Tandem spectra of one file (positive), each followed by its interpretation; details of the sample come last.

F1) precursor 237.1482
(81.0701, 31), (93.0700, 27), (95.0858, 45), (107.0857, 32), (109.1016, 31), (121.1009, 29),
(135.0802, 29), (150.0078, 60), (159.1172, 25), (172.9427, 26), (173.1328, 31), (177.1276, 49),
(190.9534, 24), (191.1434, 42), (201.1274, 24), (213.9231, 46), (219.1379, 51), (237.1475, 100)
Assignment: Tentative composition C14H21O3+. Confidence 0.87. RT 0.7 min.
Annotated peaks: 237.1475 precursor; 219.1379 C14H19O2+ (loss of H2O); 201.1274 C14H17O+ (loss of 2 H2O); 191.1434 C13H19O+ (loss of CH2O2); 177.1276 C12H17O+ (loss of C2H4O2); 173.1328 C13H17+ (loss of CH2O2 + H2O); 159.1172 C12H15+ (loss of C2H6O3); 135.0802 C9H11O+; 121.1009 C9H13+; 109.1016 C8H13+; 107.0857 C8H11+; 95.0858 C7H11+; 93.0700 C7H9+; 81.0701 C6H9+

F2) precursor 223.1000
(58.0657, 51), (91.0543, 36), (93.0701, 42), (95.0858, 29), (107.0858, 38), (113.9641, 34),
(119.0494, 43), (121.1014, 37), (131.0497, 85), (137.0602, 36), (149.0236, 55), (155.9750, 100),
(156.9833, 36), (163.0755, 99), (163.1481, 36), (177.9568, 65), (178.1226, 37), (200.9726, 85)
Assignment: Ion formula C9H19O4S+; adduct and structure open. A better scan would help confirm this. Much of the strong signal is not assigned to this ion. RT 0.8 min.

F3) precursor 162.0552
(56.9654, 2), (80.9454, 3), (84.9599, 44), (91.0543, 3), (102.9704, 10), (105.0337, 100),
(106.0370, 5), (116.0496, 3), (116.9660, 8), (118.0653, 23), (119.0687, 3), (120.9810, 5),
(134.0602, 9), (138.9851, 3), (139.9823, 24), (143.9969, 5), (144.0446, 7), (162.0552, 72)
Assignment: Tentative composition C9H8NO2+. Confidence 0.90. RT 0.9 min.
Annotated peaks: 162.0552 precursor; 144.0446 C9H6NO+ (loss of H2O); 134.0602 C8H8NO+ (loss of CO); 118.0653 C8H8N+ (loss of CO2); 105.0337 C7H5O+ (loss of C2H3NO)
Possible structures (probability): Hippuric acid, O=C(O)CNC(=O)c1ccccc1 as [M+H-H2O]+: 30%; 2-phenyloxazol-5(4H)-one, O=C1CN=C(c2ccccc2)O1 as [M+H]+: 3%; none of these: 67%

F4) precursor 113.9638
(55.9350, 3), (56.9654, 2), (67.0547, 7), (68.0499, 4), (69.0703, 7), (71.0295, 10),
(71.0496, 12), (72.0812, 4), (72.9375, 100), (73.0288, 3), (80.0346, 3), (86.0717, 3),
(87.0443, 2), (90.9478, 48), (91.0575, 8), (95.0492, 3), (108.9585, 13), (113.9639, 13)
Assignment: Reads as iron adduct ion (FeC2H4NO+). Confidence 0.97. RT 0.8 min.

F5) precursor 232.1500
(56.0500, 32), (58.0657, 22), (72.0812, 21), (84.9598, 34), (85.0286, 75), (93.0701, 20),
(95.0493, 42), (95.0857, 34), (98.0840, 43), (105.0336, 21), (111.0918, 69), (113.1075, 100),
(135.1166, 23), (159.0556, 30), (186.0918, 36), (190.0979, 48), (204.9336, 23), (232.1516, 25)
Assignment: By mass alone: 113.1075 C6H13N2+, 72.0812 C4H10N+, 58.0657 C3H8N+, 56.0500 C3H6N+. RT 0.7 min.

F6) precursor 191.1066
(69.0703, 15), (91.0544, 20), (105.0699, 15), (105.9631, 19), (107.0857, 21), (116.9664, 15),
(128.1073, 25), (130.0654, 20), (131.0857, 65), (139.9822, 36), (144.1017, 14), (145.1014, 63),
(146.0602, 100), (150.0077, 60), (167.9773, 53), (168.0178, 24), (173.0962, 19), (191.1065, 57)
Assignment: Tentative composition C12H15O2+. Possibly formed in the source. RT 0.7 min.

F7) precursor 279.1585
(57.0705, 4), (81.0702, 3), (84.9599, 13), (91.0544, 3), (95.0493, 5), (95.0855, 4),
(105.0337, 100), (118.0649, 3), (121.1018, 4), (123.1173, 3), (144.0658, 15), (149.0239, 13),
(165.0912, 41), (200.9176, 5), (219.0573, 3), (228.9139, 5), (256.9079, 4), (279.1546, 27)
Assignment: Likely formula C16H22O4 ([M+H]+, ion C16H23O4+). A better scan would help confirm this. Confidence 0.80. RT 0.8 min.
Annotated peaks: 165.0912 C10H13O2+; 149.0239 C8H5O3+; 105.0337 C7H5O+; 95.0855 C7H11+; 95.0493 C6H7O+
Possible structures for C16H22O4 [M+H]+ (probability): Dibutyl phthalate, CCCCOC(=O)c1ccccc1C(=O)OCCCC: 21%; none of these: 79%

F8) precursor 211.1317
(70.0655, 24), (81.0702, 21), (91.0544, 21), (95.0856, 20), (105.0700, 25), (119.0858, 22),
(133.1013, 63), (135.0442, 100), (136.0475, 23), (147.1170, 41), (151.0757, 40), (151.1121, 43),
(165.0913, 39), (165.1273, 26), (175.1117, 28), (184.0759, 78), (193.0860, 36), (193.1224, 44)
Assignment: Mass differences fit H2O to 193.1224, 2 H2O to 175.1117, CH2O2 to 165.1273. By mass alone: 165.1273 C11H17O+, 151.1121 C10H15O+, 147.1170 C11H15+, 133.1013 C10H13+, 119.0858 C9H11+, 105.0700 C8H9+, 95.0856 C7H11+, 91.0544 C7H7+, 81.0702 C6H9+. Commonly read as 91.0544 (benzyl or tropylium), though other structures fit. RT 0.7 min.

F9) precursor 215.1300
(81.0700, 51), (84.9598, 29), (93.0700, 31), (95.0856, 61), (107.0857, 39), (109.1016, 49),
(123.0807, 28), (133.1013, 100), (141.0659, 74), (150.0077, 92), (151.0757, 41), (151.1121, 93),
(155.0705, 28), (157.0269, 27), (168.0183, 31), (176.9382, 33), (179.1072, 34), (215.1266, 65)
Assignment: By mass alone: 151.1121 C10H15O+, 123.0807 C8H11O+, 109.1016 C8H13+, 107.0857 C8H11+, 95.0856 C7H11+, 93.0700 C7H9+, 81.0700 C6H9+. RT 0.7 min.

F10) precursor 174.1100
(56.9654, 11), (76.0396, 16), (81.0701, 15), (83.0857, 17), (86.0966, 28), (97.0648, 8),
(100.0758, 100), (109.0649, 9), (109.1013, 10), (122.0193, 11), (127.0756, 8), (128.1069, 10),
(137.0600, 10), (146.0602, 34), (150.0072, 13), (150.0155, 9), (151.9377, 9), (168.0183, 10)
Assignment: Tentative composition C6H17NNaO3+. Another ion of the same compound would help confirm this. Confidence 0.89. RT 0.9 min.
Annotated peaks: 100.0758 C5H10NO+ (loss of CH7NaO2); 97.0648 C6H9O+ (loss of H8NNaO2); 86.0966 C5H12N+ (loss of CH5NaO3); 83.0857 C6H11+ (loss of H6NNaO3); 81.0701 C6H9+ (loss of H8NNaO3); 76.0396 C2H6NO2+ (loss of C4H11NaO)

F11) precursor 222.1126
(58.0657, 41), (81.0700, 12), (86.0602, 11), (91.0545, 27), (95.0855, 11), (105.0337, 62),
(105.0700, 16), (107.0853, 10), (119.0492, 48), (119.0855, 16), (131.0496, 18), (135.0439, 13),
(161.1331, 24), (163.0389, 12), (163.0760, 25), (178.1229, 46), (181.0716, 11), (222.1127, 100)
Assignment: Likely formula C12H16NO3 ([M]+, ion C12H16NO3+). Confidence 0.75. RT 0.9 min.
Annotated peaks: 222.1127 precursor; 178.1229 C11H16NO+ (loss of CO2); 163.0760 C10H11O2+ (loss of C2H5NO); 163.0389 C9H7O3+ (loss of C3H9N); 135.0439 C8H7O2+ (loss of C4H9NO); 131.0496 C9H7O+ (loss of C3H9NO2); 119.0855 C9H11+; 119.0492 C8H7O+; 107.0853 C8H11+; 105.0700 C8H9+; 105.0337 C7H5O+; 95.0855 C7H11+; 91.0545 C7H7+; 86.0602 C4H8NO+; 81.0700 C6H9+; 58.0657 C3H8N+
Possible structures for C12H16NO3 [M]+ (probability): C[N+](C)(C)C(C(=O)O)C(=O)c1ccccc1 (in silico): 17%; none of these: 83%

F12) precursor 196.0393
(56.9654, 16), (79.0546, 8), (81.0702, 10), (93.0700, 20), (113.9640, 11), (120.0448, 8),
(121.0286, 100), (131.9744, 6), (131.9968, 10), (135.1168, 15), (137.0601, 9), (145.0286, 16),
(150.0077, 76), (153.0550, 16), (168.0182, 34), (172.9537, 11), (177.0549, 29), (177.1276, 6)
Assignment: Reads as calcium adduct ion (CaC6H10N3O2+). Confidence 0.67. RT 0.7 min.

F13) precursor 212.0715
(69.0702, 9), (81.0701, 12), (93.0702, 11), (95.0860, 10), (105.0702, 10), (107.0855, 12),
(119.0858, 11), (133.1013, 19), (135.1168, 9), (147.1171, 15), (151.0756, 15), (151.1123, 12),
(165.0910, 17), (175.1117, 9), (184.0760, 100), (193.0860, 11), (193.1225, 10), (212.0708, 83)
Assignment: Mass differences fit CO to 184.0760. By mass alone: 133.1013 C10H13+. Candidate ion formulas, none certain: C13H10NO2+ (score 0.08, explains 35%). RT 0.7 min.

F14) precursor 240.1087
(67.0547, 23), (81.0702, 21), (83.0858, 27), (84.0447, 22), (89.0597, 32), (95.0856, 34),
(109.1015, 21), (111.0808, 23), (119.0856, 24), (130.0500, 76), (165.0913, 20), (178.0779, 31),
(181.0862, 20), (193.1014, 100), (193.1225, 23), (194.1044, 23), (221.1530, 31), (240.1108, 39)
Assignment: By mass alone: 89.0597 C4H9O2+. Commonly read as 89.0597 (polyethylene glycol unit), though other structures fit. RT 0.8 min.

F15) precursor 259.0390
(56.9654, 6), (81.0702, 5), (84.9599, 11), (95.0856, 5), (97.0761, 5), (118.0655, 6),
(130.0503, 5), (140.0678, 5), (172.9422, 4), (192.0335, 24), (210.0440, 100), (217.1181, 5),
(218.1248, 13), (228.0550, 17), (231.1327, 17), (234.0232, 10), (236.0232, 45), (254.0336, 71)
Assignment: Reads as metal adduct ion. Confidence 0.66. RT 0.7 min.

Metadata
MS platform: Q Exactive
Run type: blank
Method: C18 positive ESI, Q Exactive
Dataset: Amerindians UrbanizationGradient
